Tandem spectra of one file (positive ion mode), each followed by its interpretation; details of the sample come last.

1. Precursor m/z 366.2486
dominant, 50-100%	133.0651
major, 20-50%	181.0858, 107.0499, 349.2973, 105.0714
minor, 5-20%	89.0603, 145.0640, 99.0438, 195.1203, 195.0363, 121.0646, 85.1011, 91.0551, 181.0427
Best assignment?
Small ions: 91.0551 C7H7+, 89.0603 C4H9O2+, 85.1011 C6H13+. Tentative formulas, best first: C17H36NO7+, score 0.48. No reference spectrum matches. Eluted at 13.5 min.

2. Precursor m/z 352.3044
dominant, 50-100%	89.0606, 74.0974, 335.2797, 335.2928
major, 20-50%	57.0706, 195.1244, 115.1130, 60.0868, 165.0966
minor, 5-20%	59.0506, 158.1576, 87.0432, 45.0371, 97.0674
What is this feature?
Ion formula probably C18H42NO5+. Eluted at 13.2 min.
Peaks: 57.0706 C4H9+; 59.0506 C3H7O+; 87.0432 C4H7O2+; 115.1130 C7H15O+; 195.1244 C8H19O5+; 335.2797 C18H39O5+ (loss of NH3)

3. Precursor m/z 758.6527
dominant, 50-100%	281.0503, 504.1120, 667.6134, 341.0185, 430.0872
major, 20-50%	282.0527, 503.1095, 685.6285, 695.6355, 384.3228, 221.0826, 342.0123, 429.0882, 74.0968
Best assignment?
Small ions: 74.0968 C4H12N+. No formula scored well. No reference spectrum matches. Eluted at 11.6 min.

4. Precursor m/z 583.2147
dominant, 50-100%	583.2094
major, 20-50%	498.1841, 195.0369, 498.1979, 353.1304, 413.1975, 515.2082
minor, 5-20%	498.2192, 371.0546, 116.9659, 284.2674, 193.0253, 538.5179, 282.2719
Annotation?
No formula scored well. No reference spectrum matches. Eluted at 13.4 min.

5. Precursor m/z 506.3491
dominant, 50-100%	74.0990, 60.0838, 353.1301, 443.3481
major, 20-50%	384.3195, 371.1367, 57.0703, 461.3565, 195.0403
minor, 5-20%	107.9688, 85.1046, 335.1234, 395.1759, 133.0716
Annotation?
Small ions: 57.0703 C4H9+. No formula scored well. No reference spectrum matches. Eluted at 13.3 min.

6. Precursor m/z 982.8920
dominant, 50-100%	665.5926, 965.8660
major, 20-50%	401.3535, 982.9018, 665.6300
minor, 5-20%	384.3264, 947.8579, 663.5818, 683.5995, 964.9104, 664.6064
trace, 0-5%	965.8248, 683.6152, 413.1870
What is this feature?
Mass differences fit NH3 to 965.8660, H2O + NH3 to 947.8579. No formula scored well. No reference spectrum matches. Eluted at 12.0 min.

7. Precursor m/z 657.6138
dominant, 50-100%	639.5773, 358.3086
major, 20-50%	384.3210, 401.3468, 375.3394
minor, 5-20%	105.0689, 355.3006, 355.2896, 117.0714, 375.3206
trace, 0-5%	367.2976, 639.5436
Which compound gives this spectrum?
Tentative formulas, best first: C39H81N2O5+, score 0.33. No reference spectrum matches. Eluted at 13.3 min.

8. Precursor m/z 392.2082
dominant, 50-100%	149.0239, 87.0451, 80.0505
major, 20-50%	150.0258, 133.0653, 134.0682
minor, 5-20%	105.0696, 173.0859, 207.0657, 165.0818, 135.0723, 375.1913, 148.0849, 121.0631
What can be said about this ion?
Small ions: 87.0451 C4H7O2+, 80.0505 C5H6N+. No formula scored well. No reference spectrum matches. Eluted at 12.7 min.

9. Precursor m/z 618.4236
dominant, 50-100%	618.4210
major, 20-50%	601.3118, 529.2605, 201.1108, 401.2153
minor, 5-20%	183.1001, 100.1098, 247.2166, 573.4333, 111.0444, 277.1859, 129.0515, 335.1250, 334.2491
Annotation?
No formula scored well. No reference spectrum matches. Eluted at 12.6 min.

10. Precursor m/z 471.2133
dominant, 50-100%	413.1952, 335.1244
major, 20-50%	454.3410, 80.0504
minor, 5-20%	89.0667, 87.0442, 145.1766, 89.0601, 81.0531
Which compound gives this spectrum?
Small ions: 89.0601 C4H9O2+, 87.0442 C4H7O2+, 80.0504 C5H6N+. No formula scored well. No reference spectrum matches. Eluted at 14.0 min.

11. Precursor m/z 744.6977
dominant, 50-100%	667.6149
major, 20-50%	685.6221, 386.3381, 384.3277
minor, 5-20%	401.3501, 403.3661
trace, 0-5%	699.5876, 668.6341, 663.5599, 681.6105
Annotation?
Mass differences fit C3H9N to 685.6221. Tentative formulas, best first: C47H90N3O3+, score 0.47. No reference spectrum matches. Eluted at 13.3 min.

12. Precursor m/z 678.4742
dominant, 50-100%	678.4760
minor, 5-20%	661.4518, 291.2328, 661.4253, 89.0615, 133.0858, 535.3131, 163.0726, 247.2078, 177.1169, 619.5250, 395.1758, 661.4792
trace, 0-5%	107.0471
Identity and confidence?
Ion formula probably C35H68NO11+. Eluted at 13.6 min.
Peaks: 89.0615 C4H9O2+; 133.0858 C6H13O3+; 247.2078 C17H27O+; 291.2328 C19H31O2+; 535.3131 C26H47O11+; 661.4518 C35H65O11+ (loss of NH3); 678.4760 C35H68NO11+ precursor

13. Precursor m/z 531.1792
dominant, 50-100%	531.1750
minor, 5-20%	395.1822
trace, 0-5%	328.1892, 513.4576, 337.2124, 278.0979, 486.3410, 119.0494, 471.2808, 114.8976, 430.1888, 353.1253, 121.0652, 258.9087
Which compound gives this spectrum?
Tentative formulas, best first: C26H31N2O8S+, score 0.11. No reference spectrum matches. Eluted at 14.1 min.

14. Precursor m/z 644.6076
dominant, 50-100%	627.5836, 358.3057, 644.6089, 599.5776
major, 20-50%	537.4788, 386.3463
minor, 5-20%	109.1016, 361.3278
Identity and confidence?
Ion formula probably C39H80NO5+. What was isolated is the M+2 isotope of that ion. Eluted at 11.5 min.

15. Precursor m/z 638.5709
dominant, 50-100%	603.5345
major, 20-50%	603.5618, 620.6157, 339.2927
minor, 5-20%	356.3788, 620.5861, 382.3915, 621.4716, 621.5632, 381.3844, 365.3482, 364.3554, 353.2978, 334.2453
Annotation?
Ion formula C39H76NO5+; adduct and structure open. This scan alone may not settle the call. Eluted at 11.8 min.
Peaks: 364.3554 C24H46NO+; 603.5345 C39H71O4+ (loss of H2O + NH3)

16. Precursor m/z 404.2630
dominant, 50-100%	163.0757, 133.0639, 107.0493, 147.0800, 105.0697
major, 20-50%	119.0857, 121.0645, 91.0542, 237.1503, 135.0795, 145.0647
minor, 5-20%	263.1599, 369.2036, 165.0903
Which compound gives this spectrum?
Ion C20H38NO7+, likely [M+NH4]+ of C20H34O7; structure open. Eluted at 13.2 min.
Peaks: 91.0542 C7H7+; 105.0697 C8H9+; 107.0493 C7H7O+; 119.0857 C9H11+; 121.0645 C8H9O+; 133.0639 C9H9O+; 135.0795 C9H11O+; 145.0647 C10H9O+; 147.0800 C10H11O+; 163.0757 C10H11O2+; 165.0903 C10H13O2+

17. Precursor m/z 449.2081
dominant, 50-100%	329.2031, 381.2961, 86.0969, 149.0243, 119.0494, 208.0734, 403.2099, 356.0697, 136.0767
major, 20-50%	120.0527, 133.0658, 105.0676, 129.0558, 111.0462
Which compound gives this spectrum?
Small ions: 86.0969 C5H12N+. No formula scored well. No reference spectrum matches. Eluted at 13.9 min.

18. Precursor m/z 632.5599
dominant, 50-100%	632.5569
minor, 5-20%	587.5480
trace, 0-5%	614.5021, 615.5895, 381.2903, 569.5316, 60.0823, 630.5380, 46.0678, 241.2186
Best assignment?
Ion formula C38H75NNaO4+; adduct and structure open. This ion alone may not settle the call. Eluted at 11.9 min.

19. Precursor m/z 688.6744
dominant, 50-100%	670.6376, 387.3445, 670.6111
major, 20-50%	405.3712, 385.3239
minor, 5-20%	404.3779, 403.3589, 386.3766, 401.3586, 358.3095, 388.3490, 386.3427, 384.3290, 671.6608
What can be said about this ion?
Ion formula probably C44H86N3O2+. This ion alone may not settle the call. Eluted at 11.9 min.
Peaks: 358.3095 C24H40NO+; 403.3589 C27H47O2+; 405.3712 C27H49O2+

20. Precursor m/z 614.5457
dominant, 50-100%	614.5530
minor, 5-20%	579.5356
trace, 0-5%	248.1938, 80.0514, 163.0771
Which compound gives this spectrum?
Likely the lipid Cer 38:2;O2 (C38H73NO3, [M+Na]+). This ion alone may not settle the call. Eluted at 11.9 min.
Peaks: 163.0771 C10H11O2+; 614.5530 C38H73NNaO3+ precursor

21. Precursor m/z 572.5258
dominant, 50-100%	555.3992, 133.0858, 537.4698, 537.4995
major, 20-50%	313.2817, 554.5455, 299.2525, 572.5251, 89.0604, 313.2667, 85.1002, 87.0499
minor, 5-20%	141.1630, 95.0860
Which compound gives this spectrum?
Ion formula probably C34H70NO5+. Eluted at 11.6 min.

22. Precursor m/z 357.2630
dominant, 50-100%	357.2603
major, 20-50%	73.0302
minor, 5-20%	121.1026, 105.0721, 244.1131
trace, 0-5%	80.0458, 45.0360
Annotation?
Small ions: 121.1026 C9H13+, 73.0302 C3H5O2+. No formula scored well. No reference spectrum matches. Eluted at 12.7 min.

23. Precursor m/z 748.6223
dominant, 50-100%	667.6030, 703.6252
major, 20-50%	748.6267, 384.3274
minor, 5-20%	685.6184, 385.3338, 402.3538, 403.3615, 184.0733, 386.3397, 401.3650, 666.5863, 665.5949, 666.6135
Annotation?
Tentative formulas, best first: C49H82NO4+, score 0.35. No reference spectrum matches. Eluted at 11.9 min.

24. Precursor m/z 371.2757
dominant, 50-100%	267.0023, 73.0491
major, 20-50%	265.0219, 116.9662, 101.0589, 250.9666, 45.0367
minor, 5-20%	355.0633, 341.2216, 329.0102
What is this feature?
Reads as siloxane background ion. This scan alone may not settle the call. Eluted at 13.3 min.

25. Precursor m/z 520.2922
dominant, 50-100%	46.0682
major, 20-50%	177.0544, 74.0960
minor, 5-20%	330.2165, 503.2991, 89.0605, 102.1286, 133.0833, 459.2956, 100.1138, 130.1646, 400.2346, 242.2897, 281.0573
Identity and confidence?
Small ions: 102.1286 C6H16N+, 100.1138 C6H14N+, 89.0605 C4H9O2+, 74.0960 C4H12N+. No formula scored well. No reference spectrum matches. Eluted at 13.8 min.

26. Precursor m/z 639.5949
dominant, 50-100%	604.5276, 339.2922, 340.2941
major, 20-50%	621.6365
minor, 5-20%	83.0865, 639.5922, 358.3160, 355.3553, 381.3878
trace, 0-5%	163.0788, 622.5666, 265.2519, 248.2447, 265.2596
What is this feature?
Ion formula probably C40H79O5+. Eluted at 12.0 min.

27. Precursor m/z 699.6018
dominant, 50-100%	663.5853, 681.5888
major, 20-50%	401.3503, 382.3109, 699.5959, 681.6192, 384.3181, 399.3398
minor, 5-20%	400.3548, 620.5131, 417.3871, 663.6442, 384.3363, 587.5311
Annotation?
Mass differences fit H2O to 681.5888, 2 H2O to 663.5853. Tentative formulas, best first: C44H79N2O4+, score 0.11. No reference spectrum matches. Eluted at 12.8 min.

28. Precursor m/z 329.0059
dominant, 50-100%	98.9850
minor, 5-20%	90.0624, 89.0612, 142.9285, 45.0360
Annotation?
Small ions: 89.0612 C4H9O2+. Tentative formulas, best first: C12H10O9P+, score 0.57. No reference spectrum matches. Eluted at 12.8 min.

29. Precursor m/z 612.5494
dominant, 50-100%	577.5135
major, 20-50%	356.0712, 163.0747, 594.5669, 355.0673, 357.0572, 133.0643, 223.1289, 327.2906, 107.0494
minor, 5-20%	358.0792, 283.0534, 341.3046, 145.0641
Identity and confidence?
Mass differences fit H2O + NH3 to 577.5135. No formula scored well. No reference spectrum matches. Eluted at 11.8 min.

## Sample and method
Source given for the study: unidentified soil organisms
Instrument: TripleTOF 5600
Method: positive mode, TripleTOF 5600
Material: soil
Project: Nitrogen deposition soil samples
